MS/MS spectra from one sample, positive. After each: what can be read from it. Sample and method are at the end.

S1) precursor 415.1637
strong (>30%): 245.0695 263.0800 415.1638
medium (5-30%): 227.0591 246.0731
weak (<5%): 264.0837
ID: Ranked ion formulas (unconfirmed): C16H33O8P2+, score 0.43; C17H27N4O6S+, score 0.12. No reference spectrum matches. tR 3.2 min.

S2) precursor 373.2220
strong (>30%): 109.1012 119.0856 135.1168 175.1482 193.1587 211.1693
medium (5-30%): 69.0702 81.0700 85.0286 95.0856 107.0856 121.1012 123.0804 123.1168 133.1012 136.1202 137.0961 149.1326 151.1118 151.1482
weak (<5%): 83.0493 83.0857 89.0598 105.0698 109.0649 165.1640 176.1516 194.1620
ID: C19H33O7+; most likely C19H32O7 as [M+H]+. No structure assigned. tR 3.2 min.
Possible structures for C19H32O7 [M+H]+ (probability): 12% CC1=CC(=O)CC(C)(C)C1CCC(C)OC1OC(CO)C(O)C(O)C1O; 88% none of these
Peak assignments: m/z 211.1693 C13H23O2+; m/z 193.1587 C13H21O+; m/z 175.1482 C13H19+; m/z 151.1482 C11H19+; m/z 151.1118 C10H15O+; m/z 149.1326 C11H17+; m/z 137.0961 C9H13O+; m/z 135.1168 C10H15+; m/z 133.1012 C10H13+; m/z 123.1168 C9H15+; m/z 123.0804 C8H11O+; m/z 121.1012 C9H13+; m/z 119.0856 C9H11+; m/z 109.1012 C8H13+; m/z 107.0856 C8H11+; m/z 95.0856 C7H11+; m/z 89.0598 C4H9O2+; m/z 85.0286 C4H5O2+; m/z 83.0493 C5H7O+; m/z 81.0700 C6H9+; m/z 69.0702 C5H9+

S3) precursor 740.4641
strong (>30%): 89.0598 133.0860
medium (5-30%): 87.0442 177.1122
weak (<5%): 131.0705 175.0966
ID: Likely HO-PEG16-OH, OCCOCCOCCOCCOCCOCCOCCOCCOCCOCCOCCOCCOCCOCCOCCOCCO (C32H66O17, [M+NH4]+). Class: Organooxygen compounds. tR 3.3 min.
Possible structures for C32H66O17 [M+NH4]+ (probability): 84% HO-PEG16-OH, OCCOCCOCCOCCOCCOCCOCCOCCOCCOCCOCCOCCOCCOCCOCCOCCO; 16% none of these
Peak assignments: m/z 177.1122 C8H17O4+ (*CCOCCOCCOCCO); m/z 133.0860 C6H13O3+ (*CCOCCOCCO); m/z 131.0705 C6H11O3+; m/z 89.0598 C4H9O2+ (*CCOCCO); m/z 87.0442 C4H7O2+

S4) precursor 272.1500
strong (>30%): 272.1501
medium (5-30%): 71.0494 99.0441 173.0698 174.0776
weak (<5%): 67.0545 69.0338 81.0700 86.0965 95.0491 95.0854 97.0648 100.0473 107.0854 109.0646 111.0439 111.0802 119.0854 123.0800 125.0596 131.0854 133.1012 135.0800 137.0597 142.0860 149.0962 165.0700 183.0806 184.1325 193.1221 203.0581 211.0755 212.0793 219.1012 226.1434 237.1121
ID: Ion formula C14H18N5O+; adduct and structure open. A better scan would help confirm this. tR 3.3 min.
Peak assignments: m/z 272.1501 C14H18N5O+ precursor; m/z 174.0776 C8H8N5+; m/z 173.0698 C8H7N5+•; m/z 149.0962 C10H13O+; m/z 135.0800 C9H11O+; m/z 133.1012 C10H13+; m/z 111.0802 C7H11O+; m/z 109.0646 C7H9O+; m/z 107.0854 C8H11+; m/z 97.0648 C6H9O+; m/z 95.0854 C7H11+; m/z 95.0491 C6H7O+; m/z 81.0700 C6H9+; m/z 71.0494 C4H7O+; m/z 69.0338 C4H5O+; m/z 67.0545 C5H7+

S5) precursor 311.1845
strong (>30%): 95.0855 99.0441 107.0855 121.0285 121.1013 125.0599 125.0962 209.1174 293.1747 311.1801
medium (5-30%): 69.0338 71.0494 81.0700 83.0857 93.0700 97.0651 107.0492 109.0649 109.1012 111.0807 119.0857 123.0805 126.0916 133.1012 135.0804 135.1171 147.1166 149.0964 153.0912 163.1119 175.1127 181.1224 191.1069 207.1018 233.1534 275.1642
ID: Probably not a sample metabolite as such: calcium adduct ion, CaC11H31N2O5+. tR 3.3 min.

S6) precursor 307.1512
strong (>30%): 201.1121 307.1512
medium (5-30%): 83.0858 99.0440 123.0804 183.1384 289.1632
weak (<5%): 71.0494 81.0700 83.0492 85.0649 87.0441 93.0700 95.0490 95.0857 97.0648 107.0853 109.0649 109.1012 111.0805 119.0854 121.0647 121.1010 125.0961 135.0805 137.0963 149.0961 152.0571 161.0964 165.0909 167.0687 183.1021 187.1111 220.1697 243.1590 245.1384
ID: Best ion formula, uncertain: C15H24NaO5+. tR 3.3 min.
Peak assignments: m/z 307.1512 C15H24NaO5+ precursor; m/z 245.1384 C12H21O5+; m/z 243.1590 C13H23O4+; m/z 201.1121 C10H17O4+; m/z 187.1111 C13H15O+; m/z 183.1384 C11H19O2+; m/z 183.1021 C10H15O3+; m/z 167.0687 C7H12NaO3+; m/z 165.0909 C10H13O2+; m/z 161.0964 C11H13O+; m/z 149.0961 C10H13O+; m/z 137.0963 C9H13O+; m/z 135.0805 C9H11O+; m/z 125.0961 C8H13O+; m/z 123.0804 C8H11O+; m/z 121.1010 C9H13+; m/z 121.0647 C8H9O+; m/z 119.0854 C9H11+; m/z 111.0805 C7H11O+; m/z 109.1012 C8H13+; m/z 109.0649 C7H9O+; m/z 107.0853 C8H11+; m/z 99.0440 C5H7O2+; m/z 97.0648 C6H9O+; m/z 95.0857 C7H11+; m/z 95.0490 C6H7O+; m/z 93.0700 C7H9+; m/z 87.0441 C4H7O2+; m/z 85.0649 C5H9O+; m/z 83.0858 C6H11+; m/z 83.0492 C5H7O+; m/z 81.0700 C6H9+; m/z 71.0494 C4H7O+

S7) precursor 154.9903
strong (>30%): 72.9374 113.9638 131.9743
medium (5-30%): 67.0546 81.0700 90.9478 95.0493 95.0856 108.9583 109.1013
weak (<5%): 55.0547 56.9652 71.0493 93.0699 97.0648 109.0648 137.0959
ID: Probably not a sample metabolite as such: iron adduct ion, FeC4H7N2O+. tR 3.3 min.

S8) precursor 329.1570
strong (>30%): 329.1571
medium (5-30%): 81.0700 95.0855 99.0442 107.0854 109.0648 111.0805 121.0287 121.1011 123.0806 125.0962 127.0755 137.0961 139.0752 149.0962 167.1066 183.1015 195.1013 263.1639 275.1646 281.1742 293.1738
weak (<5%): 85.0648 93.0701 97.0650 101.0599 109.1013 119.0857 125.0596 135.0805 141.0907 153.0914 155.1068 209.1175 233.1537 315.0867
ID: Low-mass fragments fit 155.1068 C9H15O2+, 149.0962 C10H13O+, 127.0755 C7H11O2+, 123.0806 C8H11O+, 121.1011 C9H13+, 119.0857 C9H11+, 109.1013 C8H13+, 107.0854 C8H11+, 101.0599 C5H9O2+, 99.0442 C5H7O2+, 97.0650 C6H9O+, 95.0855 C7H11+, 93.0701 C7H9+, 81.0700 C6H9+. Formula: undetermined. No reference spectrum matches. tR 3.3 min.

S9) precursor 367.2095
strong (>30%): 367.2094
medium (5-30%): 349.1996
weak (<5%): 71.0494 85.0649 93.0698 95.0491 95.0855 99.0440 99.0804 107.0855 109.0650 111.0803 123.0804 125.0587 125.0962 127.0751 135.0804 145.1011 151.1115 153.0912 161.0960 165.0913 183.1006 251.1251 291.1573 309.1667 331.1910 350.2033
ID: C18H32NaO6+; most likely C18H32O6 as [M+Na]+. No structure assigned. tR 3.3 min.
Possible structures for C18H32O6 [M+Na]+ (probability): 9% delta14-9-PhytoF, CCC(O)C=CC(O)C1CC(O)C(CCCCCCCC(=O)O)O1; 5% delta10-13-PhytoF, CCC1OC(C(O)C=CC(O)CCCCCCCC(=O)O)CC1O; 4% FA 18:2+4O, CCC(O)C1CC(O)C(C=CC(O)CCCCCCCC(=O)O)O1; 3% delta14-10-PhytoF, CCC(O)C=CC1OC(C(O)CCCCCCCC(=O)O)CC1O; 79% none of these
Peak assignments: m/z 367.2094 C18H32NaO6+ precursor; m/z 349.1996 C18H30NaO5+; m/z 309.1667 C15H26NaO5+; m/z 291.1573 C15H24NaO4+; m/z 251.1251 C12H20NaO4+; m/z 183.1006 C10H15O3+; m/z 165.0913 C10H13O2+; m/z 161.0960 C11H13O+; m/z 153.0912 C9H13O2+; m/z 151.1115 C10H15O+; m/z 145.1011 C11H13+; m/z 135.0804 C9H11O+; m/z 127.0751 C7H11O2+; m/z 125.0962 C8H13O+; m/z 123.0804 C8H11O+; m/z 111.0803 C7H11O+; m/z 109.0650 C7H9O+; m/z 107.0855 C8H11+; m/z 99.0804 C6H11O+; m/z 99.0440 C5H7O2+; m/z 95.0855 C7H11+; m/z 95.0491 C6H7O+; m/z 93.0698 C7H9+; m/z 85.0649 C5H9O+; m/z 71.0494 C4H7O+

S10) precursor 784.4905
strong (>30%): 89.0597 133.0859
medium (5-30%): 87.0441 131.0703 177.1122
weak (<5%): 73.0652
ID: Likely HO-PEG17-OH, OCCOCCOCCOCCOCCOCCOCCOCCOCCOCCOCCOCCOCCOCCOCCOCCOCCO (C34H70O18, [M+NH4]+). Class: Organooxygen compounds. tR 3.3 min.
Possible structures for C34H70O18 [M+NH4]+ (probability): 87% HO-PEG17-OH, OCCOCCOCCOCCOCCOCCOCCOCCOCCOCCOCCOCCOCCOCCOCCOCCOCCO; 13% none of these
Peak assignments: m/z 177.1122 C8H17O4+ (*CCOCCOCCOCCO); m/z 133.0859 C6H13O3+ (*CCOCCOCCO); m/z 131.0703 C6H11O3+; m/z 89.0597 C4H9O2+ (*CCOCCO); m/z 87.0441 C4H7O2+

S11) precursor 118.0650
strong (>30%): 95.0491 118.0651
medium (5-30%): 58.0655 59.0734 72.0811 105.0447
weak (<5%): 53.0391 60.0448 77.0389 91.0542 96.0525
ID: Ion formula C8H8N+; adduct and structure open. tR 3.3 min.

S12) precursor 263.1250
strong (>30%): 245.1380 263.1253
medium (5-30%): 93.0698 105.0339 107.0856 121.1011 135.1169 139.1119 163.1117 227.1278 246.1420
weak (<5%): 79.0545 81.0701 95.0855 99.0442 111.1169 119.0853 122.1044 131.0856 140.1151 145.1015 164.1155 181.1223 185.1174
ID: Ion formula C13H20NaO4+; adduct and structure open. This ion alone may not settle the call. tR 3.3 min.

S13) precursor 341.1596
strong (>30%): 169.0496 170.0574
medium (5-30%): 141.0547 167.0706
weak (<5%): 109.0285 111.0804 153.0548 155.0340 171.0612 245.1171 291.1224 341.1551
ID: Ranked ion formulas (unconfirmed): C17H25O7+, score 0.78. Top candidate: [M+H]+ of C17H24O7. If C17H25O7+: peaks explained: 169.0496 C8H9O4+, 167.0706 C9H11O3+, 153.0548 C8H9O3+, 141.0547 C7H9O3+, 111.0804 C7H11O+. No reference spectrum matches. tR 3.4 min.

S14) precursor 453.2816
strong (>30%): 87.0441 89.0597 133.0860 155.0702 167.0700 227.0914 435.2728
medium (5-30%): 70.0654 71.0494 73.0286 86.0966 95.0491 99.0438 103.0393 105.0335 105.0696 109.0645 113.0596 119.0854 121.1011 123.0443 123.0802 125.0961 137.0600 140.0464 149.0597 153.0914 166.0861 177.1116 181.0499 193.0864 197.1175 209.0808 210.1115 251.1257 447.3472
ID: Neutral losses: H2O to 435.2728. Low-mass fragments fit 123.0443 C7H7O2+, 121.1011 C9H13+, 119.0854 C9H11+, 105.0696 C8H9+, 103.0393 C4H7O3+, 89.0597 C4H9O2+, 87.0441 C4H7O2+, 86.0966 C5H12N+, 73.0286 C3H5O2+, 71.0494 C4H7O+, 70.0654 C4H8N+. Possible markers: 89.0597 (polyethylene glycol unit). Formula: undetermined. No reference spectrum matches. tR 3.4 min.

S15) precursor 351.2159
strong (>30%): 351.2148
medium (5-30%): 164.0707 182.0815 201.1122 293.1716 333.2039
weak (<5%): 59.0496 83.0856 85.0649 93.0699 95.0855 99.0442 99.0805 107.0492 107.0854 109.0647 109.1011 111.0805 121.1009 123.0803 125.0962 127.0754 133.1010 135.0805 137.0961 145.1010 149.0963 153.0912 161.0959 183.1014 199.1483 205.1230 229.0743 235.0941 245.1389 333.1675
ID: C18H32NaO5+; most likely C18H32O5 as [M+Na]+. No structure assigned. A better scan would help confirm this. tR 3.4 min.
Possible structures for C18H32O5 [M+Na]+ (probability): 10% 12-(5-ethyloxolan-2-yl)-7,12-dihydroxydodec-9-enoic acid, CCC1CCC(C(O)CC=CCC(O)CCCCCC(=O)O)O1; 3% CCC(O)C1CC(O)C(CC=CCCCCCCCC(=O)O)O1; 87% none of these
Peak assignments: m/z 351.2148 C18H32NaO5+ precursor; m/z 333.2039 C18H30NaO4+; m/z 293.1716 C15H26NaO4+; m/z 245.1389 C12H21O5+; m/z 235.0941 C11H16NaO4+; m/z 201.1122 C10H17O4+; m/z 199.1483 C15H19+; m/z 183.1014 C10H15O3+; m/z 161.0959 C11H13O+; m/z 153.0912 C9H13O2+; m/z 149.0963 C10H13O+; m/z 145.1010 C11H13+; m/z 137.0961 C9H13O+; m/z 135.0805 C9H11O+; m/z 133.1010 C10H13+; m/z 127.0754 C7H11O2+; m/z 125.0962 C8H13O+; m/z 123.0803 C8H11O+; m/z 121.1009 C9H13+; m/z 111.0805 C7H11O+; m/z 109.1011 C8H13+; m/z 109.0647 C7H9O+; m/z 107.0854 C8H11+; m/z 107.0492 C7H7O+; m/z 99.0805 C6H11O+; m/z 99.0442 C5H7O2+; m/z 95.0855 C7H11+; m/z 93.0699 C7H9+; m/z 85.0649 C5H9O+; m/z 83.0856 C6H11+; m/z 59.0496 C3H7O+

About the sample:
Organism: Homo sapiens
MS platform: Q Exactive
Material: feces
Dose: 1 mg feces
Method: C18 RP-UHPLC Q Exactive positive
Title: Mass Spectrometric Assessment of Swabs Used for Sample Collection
Keywords: Swab, metabolomics, GNPS, feces
